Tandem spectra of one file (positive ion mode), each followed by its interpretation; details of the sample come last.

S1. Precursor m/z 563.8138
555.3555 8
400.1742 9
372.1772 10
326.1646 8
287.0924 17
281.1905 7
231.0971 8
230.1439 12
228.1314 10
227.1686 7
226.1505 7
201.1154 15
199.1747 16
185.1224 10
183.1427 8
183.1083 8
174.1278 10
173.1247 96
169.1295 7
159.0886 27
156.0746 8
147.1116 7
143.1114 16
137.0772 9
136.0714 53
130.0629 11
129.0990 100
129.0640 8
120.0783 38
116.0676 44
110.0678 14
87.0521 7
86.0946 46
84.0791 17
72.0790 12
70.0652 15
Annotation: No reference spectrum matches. Formula: undetermined. Low-mass fragments fit 86.0946 C5H12N+, 84.0791 C5H10N+, 72.0790 C4H10N+, 70.0652 C4H8N+. Possible markers: 86.0946 (leucine or isoleucine immonium), 84.0791 (lysine or pipecolate immonium), 70.0652 (proline immonium). tR 3.6 min.

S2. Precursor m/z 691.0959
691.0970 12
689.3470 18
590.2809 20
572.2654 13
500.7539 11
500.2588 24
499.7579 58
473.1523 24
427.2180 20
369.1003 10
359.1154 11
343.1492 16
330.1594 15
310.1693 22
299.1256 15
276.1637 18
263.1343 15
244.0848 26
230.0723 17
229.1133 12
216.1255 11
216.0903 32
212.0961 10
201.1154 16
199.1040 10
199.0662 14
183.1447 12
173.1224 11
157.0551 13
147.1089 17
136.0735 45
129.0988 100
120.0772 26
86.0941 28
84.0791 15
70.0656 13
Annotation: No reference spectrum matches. Formula: undetermined. Low-mass fragments fit 86.0941 C5H12N+, 84.0791 C5H10N+, 70.0656 C4H8N+. Possible markers: 86.0941 (leucine or isoleucine immonium), 84.0791 (lysine or pipecolate immonium). tR 3.7 min.

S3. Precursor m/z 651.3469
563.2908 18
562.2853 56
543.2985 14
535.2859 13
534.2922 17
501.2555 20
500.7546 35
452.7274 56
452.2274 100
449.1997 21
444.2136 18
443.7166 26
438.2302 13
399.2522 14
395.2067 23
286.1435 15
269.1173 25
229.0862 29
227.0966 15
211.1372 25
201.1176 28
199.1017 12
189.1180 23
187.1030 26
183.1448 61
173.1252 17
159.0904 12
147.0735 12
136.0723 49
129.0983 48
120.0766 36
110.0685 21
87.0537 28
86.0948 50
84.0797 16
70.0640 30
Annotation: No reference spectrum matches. Formula: undetermined. Low-mass fragments fit 87.0537 C3H7N2O+, 86.0948 C5H12N+, 84.0797 C5H10N+, 70.0640 C4H8N+. Possible markers: 86.0948 (leucine or isoleucine immonium), 84.0797 (lysine or pipecolate immonium), 70.0640 (proline immonium). tR 3.8 min.

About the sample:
Species: Solanum tuberosum
Acquired on: maXis
Preparation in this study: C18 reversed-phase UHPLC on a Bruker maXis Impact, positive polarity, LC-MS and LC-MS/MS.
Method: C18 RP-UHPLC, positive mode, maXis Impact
Project: Food potato 2018
